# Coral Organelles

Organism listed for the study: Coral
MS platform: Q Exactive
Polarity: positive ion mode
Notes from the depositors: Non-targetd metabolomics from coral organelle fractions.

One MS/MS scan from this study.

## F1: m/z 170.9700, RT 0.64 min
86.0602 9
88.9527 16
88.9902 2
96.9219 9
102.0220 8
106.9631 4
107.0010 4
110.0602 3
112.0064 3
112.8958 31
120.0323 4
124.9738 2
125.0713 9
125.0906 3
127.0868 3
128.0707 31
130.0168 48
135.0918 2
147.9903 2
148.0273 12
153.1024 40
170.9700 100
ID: Formula: undetermined. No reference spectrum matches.
